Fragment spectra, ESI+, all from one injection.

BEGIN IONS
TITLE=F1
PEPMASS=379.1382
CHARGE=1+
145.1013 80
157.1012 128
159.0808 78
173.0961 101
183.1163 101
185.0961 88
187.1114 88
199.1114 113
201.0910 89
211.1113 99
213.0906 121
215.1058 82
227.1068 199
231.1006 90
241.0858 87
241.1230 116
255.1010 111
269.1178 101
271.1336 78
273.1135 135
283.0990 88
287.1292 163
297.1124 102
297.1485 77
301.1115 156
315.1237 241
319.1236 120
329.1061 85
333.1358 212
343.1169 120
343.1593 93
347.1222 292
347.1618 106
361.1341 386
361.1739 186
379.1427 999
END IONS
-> Mass differences fit 2 H2O to 343.1169. Fragments with one fitting formula: 157.1012 C12H13+, 145.1013 C11H13+. Observed at 245 s.

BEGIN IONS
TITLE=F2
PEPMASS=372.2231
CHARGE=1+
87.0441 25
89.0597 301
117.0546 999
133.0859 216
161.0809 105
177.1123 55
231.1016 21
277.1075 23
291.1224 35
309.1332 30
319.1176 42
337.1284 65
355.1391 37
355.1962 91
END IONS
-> [M+NH4]+ of C15H30O9; a weak lead is COC(=O)COCCOCCOCCOCCOCCOCCO or something close to it. Observed at 247 s.
Peaks: 89.0597 C4H9O2+; 117.0546 C5H9O3+; 133.0859 C6H13O3+; 161.0809 C7H13O4+; 177.1123 C8H17O4+; 355.1962 C15H31O9+
Ranked candidates for C15H30O9 [M+NH4]+: 17% COC(=O)COCCOCCOCCOCCOCCOCCO; 4% O=C(O)CCOCCOCCOCCOCCOCCOCCO; 79% something else

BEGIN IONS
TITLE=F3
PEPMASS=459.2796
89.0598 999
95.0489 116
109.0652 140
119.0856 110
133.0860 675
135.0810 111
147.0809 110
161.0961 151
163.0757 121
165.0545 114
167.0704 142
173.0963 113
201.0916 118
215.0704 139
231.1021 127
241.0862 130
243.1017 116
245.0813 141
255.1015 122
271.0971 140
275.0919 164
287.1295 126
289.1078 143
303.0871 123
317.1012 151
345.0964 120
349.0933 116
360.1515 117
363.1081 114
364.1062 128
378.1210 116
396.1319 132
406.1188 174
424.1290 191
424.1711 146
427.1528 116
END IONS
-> [M+H]+ of C20H42O11; best candidate, uncertain: decaethylene glycol, OCCOCCOCCOCCOCCOCCOCCOCCOCCOCCO. Likely class: Organooxygen compounds. Observed at 247 s.
Peaks: 89.0598 C4H9O2+; 95.0489 C6H7O+; 109.0652 C7H9O+; 119.0856 C9H11+; 133.0860 C6H13O3+; 135.0810 C9H11O+; 147.0809 C10H11O+; 161.0961 C11H13O+; 163.0757 C10H11O2+; 165.0545 C9H9O3+; 167.0704 C9H11O3+; 173.0963 C12H13O+; 201.0916 C13H13O2+; 215.0704 C13H11O3+; 231.1021 C14H15O3+; 243.1017 C15H15O3+
Ranked candidates for C20H42O11 [M+H]+: 63% decaethylene glycol, OCCOCCOCCOCCOCCOCCOCCOCCOCCOCCO; 4% CCOC(O)COCCOCCOCCOCCOCCOCCOCCOCCO; 33% something else

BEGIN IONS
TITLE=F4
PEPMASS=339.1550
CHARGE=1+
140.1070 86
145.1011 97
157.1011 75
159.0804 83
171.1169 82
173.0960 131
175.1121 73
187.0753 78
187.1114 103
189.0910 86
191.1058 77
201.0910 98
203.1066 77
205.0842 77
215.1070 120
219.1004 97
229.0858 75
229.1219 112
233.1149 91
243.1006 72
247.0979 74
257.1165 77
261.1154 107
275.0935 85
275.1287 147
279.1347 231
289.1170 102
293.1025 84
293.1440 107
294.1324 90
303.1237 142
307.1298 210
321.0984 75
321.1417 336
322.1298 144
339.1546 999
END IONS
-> Reads as calcium adduct ion (CaC16H29NO2S+). Observed at 250 s.

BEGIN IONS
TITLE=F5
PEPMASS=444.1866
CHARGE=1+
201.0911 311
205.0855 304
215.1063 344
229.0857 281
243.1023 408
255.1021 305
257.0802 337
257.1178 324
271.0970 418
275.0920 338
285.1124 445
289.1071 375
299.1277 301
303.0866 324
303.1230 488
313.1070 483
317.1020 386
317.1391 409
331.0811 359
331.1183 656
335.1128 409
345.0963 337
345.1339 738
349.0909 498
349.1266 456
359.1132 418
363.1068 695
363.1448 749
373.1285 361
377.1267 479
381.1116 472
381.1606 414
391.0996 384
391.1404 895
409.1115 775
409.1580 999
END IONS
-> Likely formula C20H26O10 ([M+NH4]+, ion C20H30NO10+). Observed at 251 s.
Peaks: 201.0911 C13H13O2+; 205.0855 C12H13O3+; 215.1063 C14H15O2+; 229.0857 C14H13O3+; 243.1023 C15H15O3+; 285.1124 C17H17O4+; 299.1277 C18H19O4+; 303.1230 C17H19O5+; 313.1070 C18H17O5+; 317.1020 C17H17O6+; 317.1391 C18H21O5+; 331.0811 C17H15O7+; 331.1183 C18H19O6+; 335.1128 C17H19O7+; 345.0963 C18H17O7+; 345.1339 C19H21O6+; 349.0909 C17H17O8+; 359.1132 C19H19O7+; 363.1068 C18H19O8+; 363.1448 C19H23O7+; 373.1285 C20H21O7+

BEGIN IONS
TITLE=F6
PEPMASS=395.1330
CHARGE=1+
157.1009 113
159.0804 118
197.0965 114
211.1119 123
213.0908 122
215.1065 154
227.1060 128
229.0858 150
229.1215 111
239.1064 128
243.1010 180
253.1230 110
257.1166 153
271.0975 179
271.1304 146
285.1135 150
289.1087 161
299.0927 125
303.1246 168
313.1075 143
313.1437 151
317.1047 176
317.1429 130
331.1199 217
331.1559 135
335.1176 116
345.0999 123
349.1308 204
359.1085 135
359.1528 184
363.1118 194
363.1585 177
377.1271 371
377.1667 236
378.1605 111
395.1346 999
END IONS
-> Likely formula C19H22O9 ([M+H]+, ion C19H23O9+). Observed at 251 s.

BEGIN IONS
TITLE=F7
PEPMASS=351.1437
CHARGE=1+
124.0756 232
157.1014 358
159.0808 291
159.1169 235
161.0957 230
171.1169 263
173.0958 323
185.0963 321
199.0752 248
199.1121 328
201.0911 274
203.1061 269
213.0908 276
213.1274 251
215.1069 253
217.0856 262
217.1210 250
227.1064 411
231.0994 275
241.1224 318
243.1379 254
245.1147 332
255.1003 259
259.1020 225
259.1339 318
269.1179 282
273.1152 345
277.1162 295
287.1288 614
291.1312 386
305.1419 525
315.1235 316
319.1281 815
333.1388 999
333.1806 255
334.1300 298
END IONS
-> Mass differences fit 2 H2O to 315.1235, CH2O2 + H2O to 287.1288. Fragments with one fitting formula: 171.1169 C13H15+, 161.0957 C11H13O+, 159.1169 C12H15+, 157.1014 C12H13+, 124.0756 C7H10NO+. Observed at 256 s.

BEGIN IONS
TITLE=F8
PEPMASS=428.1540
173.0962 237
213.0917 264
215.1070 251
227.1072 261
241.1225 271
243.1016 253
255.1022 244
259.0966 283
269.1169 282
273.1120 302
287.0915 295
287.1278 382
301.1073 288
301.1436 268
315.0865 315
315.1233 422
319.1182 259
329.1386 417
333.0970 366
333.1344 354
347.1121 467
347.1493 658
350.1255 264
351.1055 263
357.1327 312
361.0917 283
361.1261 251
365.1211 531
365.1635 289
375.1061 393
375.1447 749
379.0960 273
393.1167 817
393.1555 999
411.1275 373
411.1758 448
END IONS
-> Likely formula C19H22O10 ([M+NH4]+, ion C19H26NO10+). Observed at 260 s.

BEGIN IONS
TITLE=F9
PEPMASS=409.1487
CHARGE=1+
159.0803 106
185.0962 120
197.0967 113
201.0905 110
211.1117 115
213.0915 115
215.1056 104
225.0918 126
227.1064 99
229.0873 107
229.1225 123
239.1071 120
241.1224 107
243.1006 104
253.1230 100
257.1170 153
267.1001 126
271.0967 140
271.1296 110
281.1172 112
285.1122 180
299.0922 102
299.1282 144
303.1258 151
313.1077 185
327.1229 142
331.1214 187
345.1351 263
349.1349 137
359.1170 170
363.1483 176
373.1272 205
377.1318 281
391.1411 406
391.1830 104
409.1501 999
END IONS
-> Likely formula C20H24O9 ([M+H]+, ion C20H25O9+). Observed at 261 s.
Peaks: 159.0803 C11H11O+; 185.0962 C13H13O+; 197.0967 C14H13O+; 201.0905 C13H13O2+; 211.1117 C15H15O+; 213.0915 C14H13O2+; 225.0918 C15H13O2+; 227.1064 C15H15O2+; 229.1225 C15H17O2+; 239.1071 C16H15O2+; 241.1224 C16H17O2+; 253.1230 C17H17O2+; 257.1170 C16H17O3+; 271.0967 C16H15O4+; 281.1172 C18H17O3+; 285.1122 C17H17O4+; 299.0922 C17H15O5+; 299.1282 C18H19O4+; 313.1077 C18H17O5+; 327.1229 C19H19O5+; 373.1272 C20H21O7+; 409.1501 C20H25O9+ precursor

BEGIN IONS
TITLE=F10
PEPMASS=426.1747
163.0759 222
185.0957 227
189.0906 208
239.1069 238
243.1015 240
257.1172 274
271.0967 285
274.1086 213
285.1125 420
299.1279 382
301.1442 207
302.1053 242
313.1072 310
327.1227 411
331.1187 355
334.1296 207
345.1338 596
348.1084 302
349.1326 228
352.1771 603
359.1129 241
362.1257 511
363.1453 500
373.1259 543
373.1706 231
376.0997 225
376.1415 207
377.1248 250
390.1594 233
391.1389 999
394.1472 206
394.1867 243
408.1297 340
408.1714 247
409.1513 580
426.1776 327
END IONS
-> The ion is C20H28NO9+. Observed at 262 s.

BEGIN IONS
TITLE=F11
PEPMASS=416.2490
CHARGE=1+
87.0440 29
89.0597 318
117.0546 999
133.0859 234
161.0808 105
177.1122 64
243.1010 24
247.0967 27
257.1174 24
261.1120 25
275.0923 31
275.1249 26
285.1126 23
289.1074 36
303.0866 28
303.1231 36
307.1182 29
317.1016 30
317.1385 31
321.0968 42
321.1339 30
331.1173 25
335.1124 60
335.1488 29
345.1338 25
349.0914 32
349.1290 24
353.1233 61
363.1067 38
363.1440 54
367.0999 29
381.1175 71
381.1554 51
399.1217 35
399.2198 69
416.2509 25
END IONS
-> [M+NH4]+ of C17H34O10; a weak lead is COC(=O)COCCOCCOCCOCCOCCOCCOCCO or something close to it. Likely class: Carboxylic acids and derivatives. Observed at 262 s.
Peaks: 89.0597 C4H9O2+; 117.0546 C5H9O3+; 133.0859 C6H13O3+; 161.0808 C7H13O4+; 177.1122 C8H17O4+; 416.2509 C17H38NO10+ precursor
Ranked candidates for C17H34O10 [M+NH4]+: 38% COC(=O)COCCOCCOCCOCCOCCOCCOCCO; 62% something else

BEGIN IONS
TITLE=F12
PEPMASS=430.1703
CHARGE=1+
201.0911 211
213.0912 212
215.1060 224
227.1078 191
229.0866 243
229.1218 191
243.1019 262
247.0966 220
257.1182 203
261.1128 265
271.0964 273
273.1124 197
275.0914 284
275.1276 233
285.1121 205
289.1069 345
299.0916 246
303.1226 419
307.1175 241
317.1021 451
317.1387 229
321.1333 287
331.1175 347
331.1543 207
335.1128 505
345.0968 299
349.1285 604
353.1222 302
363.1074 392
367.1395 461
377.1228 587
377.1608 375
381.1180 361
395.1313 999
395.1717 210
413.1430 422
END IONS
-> Likely formula C19H24O10 ([M+NH4]+, ion C19H28NO10+). Observed at 264 s.
Peaks: 201.0911 C13H13O2+; 213.0912 C14H13O2+; 215.1060 C14H15O2+; 229.0866 C14H13O3+; 229.1218 C15H17O2+; 247.0966 C14H15O4+; 257.1182 C16H17O3+; 261.1128 C15H17O4+; 271.0964 C16H15O4+; 273.1124 C16H17O4+; 275.1276 C16H19O4+; 285.1121 C17H17O4+; 289.1069 C16H17O5+; 299.0916 C17H15O5+; 303.1226 C17H19O5+; 307.1175 C16H19O6+; 317.1021 C17H17O6+; 317.1387 C18H21O5+; 321.1333 C17H21O6+; 331.1175 C18H19O6+; 335.1128 C17H19O7+; 345.0968 C18H17O7+; 349.1285 C18H21O7+; 353.1222 C17H21O8+; 363.1074 C18H19O8+; 367.1395 C18H23O8+; 377.1228 C19H21O8+; 381.1180 C18H21O9+

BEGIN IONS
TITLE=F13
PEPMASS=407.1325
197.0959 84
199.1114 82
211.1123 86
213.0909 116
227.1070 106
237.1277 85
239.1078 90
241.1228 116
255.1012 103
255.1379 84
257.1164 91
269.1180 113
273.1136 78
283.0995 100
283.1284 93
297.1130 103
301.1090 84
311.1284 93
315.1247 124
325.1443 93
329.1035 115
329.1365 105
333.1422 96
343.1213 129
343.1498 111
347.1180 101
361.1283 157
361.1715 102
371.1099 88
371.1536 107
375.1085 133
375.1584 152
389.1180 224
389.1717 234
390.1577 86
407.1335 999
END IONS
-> Best ion formula, uncertain: C20H23O9+. This ion alone may not settle the call. Observed at 265 s.

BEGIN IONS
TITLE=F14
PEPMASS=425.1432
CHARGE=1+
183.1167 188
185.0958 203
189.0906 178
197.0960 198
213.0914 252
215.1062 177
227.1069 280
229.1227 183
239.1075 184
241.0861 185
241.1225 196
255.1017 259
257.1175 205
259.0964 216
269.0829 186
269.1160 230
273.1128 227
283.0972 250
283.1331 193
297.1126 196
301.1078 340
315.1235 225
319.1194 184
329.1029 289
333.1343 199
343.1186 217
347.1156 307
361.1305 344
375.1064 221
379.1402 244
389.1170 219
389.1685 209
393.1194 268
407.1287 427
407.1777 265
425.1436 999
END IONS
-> Likely formula C20H24O10 ([M+H]+, ion C20H25O10+). Observed at 265 s.
Peaks: 183.1167 C14H15+; 185.0958 C13H13O+; 189.0906 C12H13O2+; 197.0960 C14H13O+; 213.0914 C14H13O2+; 215.1062 C14H15O2+; 227.1069 C15H15O2+; 229.1227 C15H17O2+; 239.1075 C16H15O2+; 241.0861 C15H13O3+; 241.1225 C16H17O2+; 255.1017 C16H15O3+; 257.1175 C16H17O3+; 259.0964 C15H15O4+; 273.1128 C16H17O4+; 283.0972 C17H15O4+; 283.1331 C18H19O3+; 297.1126 C18H17O4+; 301.1078 C17H17O5+; 315.1235 C18H19O5+; 329.1029 C18H17O6+; 333.1343 C18H21O6+; 343.1186 C19H19O6+; 425.1436 C20H25O10+ precursor

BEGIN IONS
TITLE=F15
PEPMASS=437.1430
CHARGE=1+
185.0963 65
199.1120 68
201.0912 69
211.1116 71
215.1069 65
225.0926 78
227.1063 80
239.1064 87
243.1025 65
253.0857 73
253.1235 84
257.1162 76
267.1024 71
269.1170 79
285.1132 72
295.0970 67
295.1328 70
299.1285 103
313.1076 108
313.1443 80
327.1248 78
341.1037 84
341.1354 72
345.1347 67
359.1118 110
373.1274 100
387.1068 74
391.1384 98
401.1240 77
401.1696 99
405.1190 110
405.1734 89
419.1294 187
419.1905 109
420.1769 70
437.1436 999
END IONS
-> Best ion formula, uncertain: C19H26NaO10+. This ion alone may not settle the call. Observed at 266 s.

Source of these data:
Source given for the study: environmental samples
MS platform: Q Exactive
This injection: setting: Station M; material: dissolved organic matter from seawater (PPL extract); method: C18 reverse phase, Q Exactive, positive ESI; extract: solid phase extraction (PPL), methanol
Data set: Lab ETNP 2017 and 2018
